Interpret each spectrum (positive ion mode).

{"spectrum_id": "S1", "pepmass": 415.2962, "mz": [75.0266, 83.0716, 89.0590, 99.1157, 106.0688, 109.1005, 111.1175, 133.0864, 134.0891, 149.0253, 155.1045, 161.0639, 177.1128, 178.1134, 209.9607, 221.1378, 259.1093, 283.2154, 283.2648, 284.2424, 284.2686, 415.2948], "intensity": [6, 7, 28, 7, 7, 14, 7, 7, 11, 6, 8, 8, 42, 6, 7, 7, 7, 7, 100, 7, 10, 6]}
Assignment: Small ions: 133.0864 C6H13O3+, 111.1175 C8H15+, 109.1005 C8H13+, 99.1157 C7H15+, 89.0590 C4H9O2+. Retention time: 7.4 min.

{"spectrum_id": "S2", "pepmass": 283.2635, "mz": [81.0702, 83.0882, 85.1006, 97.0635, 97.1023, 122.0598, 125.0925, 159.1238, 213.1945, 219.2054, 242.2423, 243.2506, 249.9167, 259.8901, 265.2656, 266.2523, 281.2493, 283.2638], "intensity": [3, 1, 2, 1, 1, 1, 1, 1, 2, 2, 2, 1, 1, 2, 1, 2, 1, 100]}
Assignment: Tentative composition C18H35O2+. May be an in-source fragment. Retention time: 7.5 min.

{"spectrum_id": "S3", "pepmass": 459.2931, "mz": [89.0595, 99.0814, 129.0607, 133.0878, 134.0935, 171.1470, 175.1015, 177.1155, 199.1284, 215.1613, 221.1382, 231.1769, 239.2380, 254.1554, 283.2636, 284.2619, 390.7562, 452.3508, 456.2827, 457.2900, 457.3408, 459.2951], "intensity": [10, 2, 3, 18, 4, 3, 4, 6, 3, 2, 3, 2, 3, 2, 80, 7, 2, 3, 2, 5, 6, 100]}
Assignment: Tentative composition C24H43O8+. A better scan would help confirm this. Estimated probability 0.78. Retention time: 7.4 min.
Fragment ions: 89.0595 = C4H9O2+; 221.1382 = C10H21O5+; 283.2636 = C18H35O2+

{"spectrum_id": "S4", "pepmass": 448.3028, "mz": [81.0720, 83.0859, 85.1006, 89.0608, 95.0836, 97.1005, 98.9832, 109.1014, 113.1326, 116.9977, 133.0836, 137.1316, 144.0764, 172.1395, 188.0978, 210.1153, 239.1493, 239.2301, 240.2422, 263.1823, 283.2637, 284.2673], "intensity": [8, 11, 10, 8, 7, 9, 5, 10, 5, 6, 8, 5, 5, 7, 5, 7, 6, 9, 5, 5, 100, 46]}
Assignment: Tentative composition C26H42NO5+. A better scan would help confirm this. Estimated probability 0.86. Retention time: 7.4 min.
Fragment ions: 83.0859 = C6H11+; 85.1006 = C6H13+; 97.1005 = C7H13+; 109.1014 = C8H13+; 113.1326 = C8H17+; 137.1316 = C10H17+; 283.2637 = C18H35O2+

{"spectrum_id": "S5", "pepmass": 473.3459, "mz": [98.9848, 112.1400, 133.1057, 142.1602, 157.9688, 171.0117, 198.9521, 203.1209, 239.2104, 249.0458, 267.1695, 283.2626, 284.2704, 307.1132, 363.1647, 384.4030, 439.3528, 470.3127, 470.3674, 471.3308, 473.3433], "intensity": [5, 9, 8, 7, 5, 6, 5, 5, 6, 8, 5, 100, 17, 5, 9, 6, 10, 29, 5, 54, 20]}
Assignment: Tentative composition C26H49O7+. A better scan would help confirm this. Estimated probability 0.77. Retention time: 7.5 min.
Fragment ions: 283.2626 = C18H35O2+; 473.3433 = C26H49O7+ precursor
Candidates for C26H48O7 [M+H]+, with the chance of each: 6% 6-[2-(2-hexadecanoyloxyethoxy)ethoxy]-6-oxohexanoic acid, CCCCCCCCCCCCCCCC(=O)OCCOCCOC(=O)CCCCC(=O)O (in silico); 4% bkos#36, CC1OC(OCCCCCCCCCCCCCCCCCC(=O)CC(=O)O)C(O)CC1O; 90% something else

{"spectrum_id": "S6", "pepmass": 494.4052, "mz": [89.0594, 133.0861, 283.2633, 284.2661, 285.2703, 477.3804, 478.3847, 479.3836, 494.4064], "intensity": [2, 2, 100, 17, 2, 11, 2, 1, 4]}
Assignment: The ion is C26H56NO7+. Much of the strong signal is not assigned to this ion. Retention time: 7.6 min.

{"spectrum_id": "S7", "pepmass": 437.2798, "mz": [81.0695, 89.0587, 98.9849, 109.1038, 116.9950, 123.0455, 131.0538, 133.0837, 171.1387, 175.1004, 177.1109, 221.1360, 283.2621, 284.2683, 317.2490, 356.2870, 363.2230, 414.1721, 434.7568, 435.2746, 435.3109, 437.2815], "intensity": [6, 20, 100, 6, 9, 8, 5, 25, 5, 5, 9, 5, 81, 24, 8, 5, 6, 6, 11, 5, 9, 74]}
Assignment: Small ions: 171.1387 C10H19O2+, 89.0587 C4H9O2+, 81.0695 C6H9+. Retention time: 7.4 min.

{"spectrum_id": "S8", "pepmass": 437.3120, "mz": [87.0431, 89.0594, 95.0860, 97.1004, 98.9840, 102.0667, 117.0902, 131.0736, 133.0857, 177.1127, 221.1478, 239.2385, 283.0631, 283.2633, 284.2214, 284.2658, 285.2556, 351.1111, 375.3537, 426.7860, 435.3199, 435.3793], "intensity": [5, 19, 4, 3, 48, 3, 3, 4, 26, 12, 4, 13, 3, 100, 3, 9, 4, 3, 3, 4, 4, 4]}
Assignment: Small ions: 89.0594 C4H9O2+, 87.0431 C4H7O2+. Retention time: 7.4 min.

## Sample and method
Species: Homo sapiens
MS platform: maXis
Study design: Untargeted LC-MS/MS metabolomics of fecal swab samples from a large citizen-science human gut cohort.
Material: feces
Extract: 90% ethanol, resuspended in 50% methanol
Clinical group: healthy
Project: AmericanGut3K dataset
MassIVE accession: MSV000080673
